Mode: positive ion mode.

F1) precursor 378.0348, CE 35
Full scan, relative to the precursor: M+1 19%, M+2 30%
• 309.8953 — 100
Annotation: Likely inorganic or metal-containing ion. This scan alone may not settle the call. RT = 9.3 min

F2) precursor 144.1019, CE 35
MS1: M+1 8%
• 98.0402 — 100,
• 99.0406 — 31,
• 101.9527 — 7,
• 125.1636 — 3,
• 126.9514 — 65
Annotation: Best ion formula, uncertain: C7H14NO2+. Some main peaks are unassigned, so the spectrum may be mixed. RT = 9.4 min

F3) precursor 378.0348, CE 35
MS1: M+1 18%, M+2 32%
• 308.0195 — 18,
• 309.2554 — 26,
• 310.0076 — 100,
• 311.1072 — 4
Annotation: Likely inorganic or metal-containing ion. This scan alone may not settle the call. RT = 10.0 min

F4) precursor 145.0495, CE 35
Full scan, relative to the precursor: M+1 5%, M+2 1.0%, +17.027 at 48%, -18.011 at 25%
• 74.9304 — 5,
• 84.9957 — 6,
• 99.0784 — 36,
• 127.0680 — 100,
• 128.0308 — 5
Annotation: Best ion formula, uncertain: C6H9O4+. This scan alone may not settle the call. Some main peaks are unassigned, so the spectrum may be mixed. RT = 9.9 min

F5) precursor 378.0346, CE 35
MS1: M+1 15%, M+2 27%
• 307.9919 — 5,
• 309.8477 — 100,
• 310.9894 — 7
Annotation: Likely inorganic or metal-containing ion. This scan alone may not settle the call. RT = 10.2 min

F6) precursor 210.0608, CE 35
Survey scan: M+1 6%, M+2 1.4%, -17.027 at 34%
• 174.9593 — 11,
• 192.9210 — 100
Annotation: Likely inorganic or metal-containing ion. This scan alone may not settle the call. RT = 9.0 min

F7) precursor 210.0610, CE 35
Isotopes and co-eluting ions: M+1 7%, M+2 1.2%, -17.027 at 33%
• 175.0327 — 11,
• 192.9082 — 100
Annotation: Likely inorganic or metal-containing ion. This scan alone may not settle the call. RT = 9.1 min

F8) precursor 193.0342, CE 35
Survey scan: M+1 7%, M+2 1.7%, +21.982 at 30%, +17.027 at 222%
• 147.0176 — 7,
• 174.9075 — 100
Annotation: Likely inorganic or metal-containing ion. This scan alone may not settle the call. RT = 9.7 min

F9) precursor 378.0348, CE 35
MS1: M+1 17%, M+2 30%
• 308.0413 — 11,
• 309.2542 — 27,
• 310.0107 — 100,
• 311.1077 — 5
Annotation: Likely inorganic or metal-containing ion. This scan alone may not settle the call. RT = 9.5 min

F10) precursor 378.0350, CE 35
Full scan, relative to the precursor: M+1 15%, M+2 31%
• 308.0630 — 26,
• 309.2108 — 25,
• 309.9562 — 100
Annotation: Likely inorganic or metal-containing ion. RT = 9.2 min

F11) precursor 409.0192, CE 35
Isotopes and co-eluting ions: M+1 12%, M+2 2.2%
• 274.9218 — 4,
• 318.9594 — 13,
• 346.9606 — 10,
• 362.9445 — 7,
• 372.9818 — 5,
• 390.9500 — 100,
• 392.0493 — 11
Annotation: Likely inorganic or metal-containing ion. This scan alone may not settle the call. RT = 9.7 min

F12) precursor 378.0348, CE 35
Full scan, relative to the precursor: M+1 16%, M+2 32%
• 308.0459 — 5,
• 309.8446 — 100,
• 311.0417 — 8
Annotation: Likely inorganic or metal-containing ion. This scan alone may not settle the call. RT = 10.3 min

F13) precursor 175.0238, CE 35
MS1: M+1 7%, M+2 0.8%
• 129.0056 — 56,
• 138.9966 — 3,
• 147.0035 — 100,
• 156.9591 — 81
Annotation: Likely inorganic or metal-containing ion. This scan alone may not settle the call. RT = 9.8 min

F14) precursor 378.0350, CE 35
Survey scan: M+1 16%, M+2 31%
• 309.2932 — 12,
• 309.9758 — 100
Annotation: Likely inorganic or metal-containing ion. This scan alone may not settle the call. RT = 9.0 min

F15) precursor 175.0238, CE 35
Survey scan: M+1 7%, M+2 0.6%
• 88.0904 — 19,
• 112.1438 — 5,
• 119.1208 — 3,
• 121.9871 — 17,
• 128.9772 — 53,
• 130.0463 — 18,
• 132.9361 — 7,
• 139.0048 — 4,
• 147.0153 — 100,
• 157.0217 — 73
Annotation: Likely inorganic or metal-containing ion. This scan alone may not settle the call. RT = 9.0 min

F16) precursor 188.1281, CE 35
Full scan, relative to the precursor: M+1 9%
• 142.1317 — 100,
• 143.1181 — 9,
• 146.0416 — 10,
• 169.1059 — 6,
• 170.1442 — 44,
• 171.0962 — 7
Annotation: Best ion formula, uncertain: C9H18NO3+. This scan alone may not settle the call. Some main peaks are unassigned, so the spectrum may be mixed. RT = 9.9 min

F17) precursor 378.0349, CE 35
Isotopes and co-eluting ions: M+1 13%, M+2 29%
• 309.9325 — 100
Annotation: Likely inorganic or metal-containing ion. This scan alone may not settle the call. RT = 9.1 min

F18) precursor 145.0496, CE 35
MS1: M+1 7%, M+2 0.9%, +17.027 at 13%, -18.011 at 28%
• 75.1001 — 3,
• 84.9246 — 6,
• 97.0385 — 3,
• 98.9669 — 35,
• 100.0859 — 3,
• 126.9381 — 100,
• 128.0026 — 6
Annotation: Best ion formula, uncertain: C6H9O4+. This scan alone may not settle the call. Some main peaks are unassigned, so the spectrum may be mixed. RT = 10.4 min

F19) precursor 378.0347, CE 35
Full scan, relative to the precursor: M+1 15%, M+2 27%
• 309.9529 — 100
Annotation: Likely inorganic or metal-containing ion. This scan alone may not settle the call. RT = 9.1 min

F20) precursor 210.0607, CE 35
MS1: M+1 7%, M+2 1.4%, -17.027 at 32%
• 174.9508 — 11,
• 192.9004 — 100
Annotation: Likely inorganic or metal-containing ion. This scan alone may not settle the call. RT = 9.0 min

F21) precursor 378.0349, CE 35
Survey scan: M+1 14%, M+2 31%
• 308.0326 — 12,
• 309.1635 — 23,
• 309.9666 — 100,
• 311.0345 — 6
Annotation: Likely inorganic or metal-containing ion. This scan alone may not settle the call. RT = 10.4 min

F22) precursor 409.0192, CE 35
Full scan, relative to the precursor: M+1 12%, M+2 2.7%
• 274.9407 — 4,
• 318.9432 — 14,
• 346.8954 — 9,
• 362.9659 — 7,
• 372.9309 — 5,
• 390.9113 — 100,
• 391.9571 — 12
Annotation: Likely inorganic or metal-containing ion. RT = 9.1 min

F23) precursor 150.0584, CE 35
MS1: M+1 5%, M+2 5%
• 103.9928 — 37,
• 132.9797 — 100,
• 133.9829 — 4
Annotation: Best ion formula, uncertain: C5H12NO2S+. This scan alone may not settle the call. Some main peaks are unassigned, so the spectrum may be mixed. RT = 9.6 min

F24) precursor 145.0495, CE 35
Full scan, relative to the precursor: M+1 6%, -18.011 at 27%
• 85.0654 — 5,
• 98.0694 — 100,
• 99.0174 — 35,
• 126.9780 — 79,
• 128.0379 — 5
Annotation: Best ion formula, uncertain: C6H9O4+. Some main peaks are unassigned, so the spectrum may be mixed. RT = 9.3 min

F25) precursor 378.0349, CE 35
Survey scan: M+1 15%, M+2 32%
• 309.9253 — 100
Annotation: Likely inorganic or metal-containing ion. This scan alone may not settle the call. RT = 9.1 min

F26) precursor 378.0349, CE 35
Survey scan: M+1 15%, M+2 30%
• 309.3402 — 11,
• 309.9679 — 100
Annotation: Likely inorganic or metal-containing ion. This scan alone may not settle the call. RT = 9.3 min

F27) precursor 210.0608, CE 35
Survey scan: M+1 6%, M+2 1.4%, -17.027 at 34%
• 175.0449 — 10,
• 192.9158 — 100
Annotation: Likely inorganic or metal-containing ion. This scan alone may not settle the call. RT = 9.1 min

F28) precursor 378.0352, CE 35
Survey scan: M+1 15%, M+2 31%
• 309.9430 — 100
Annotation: Likely inorganic or metal-containing ion. This scan alone may not settle the call. RT = 9.1 min

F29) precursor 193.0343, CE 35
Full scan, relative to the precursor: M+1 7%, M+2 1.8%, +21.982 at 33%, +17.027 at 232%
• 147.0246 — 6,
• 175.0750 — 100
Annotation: Likely inorganic or metal-containing ion. This scan alone may not settle the call. RT = 9.7 min

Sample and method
Listed for the study as a whole: Jatropha curcas, blank sample
Instrument: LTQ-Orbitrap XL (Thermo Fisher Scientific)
Sample metadata: organism: Jatropha curcas; dev stage: stage 2; tissue: fruit; isolate: KDRI2022_SE15_JC0002
Study: Comparison of fruit metabolites among developmental stages of Jatropha curcas
Accession: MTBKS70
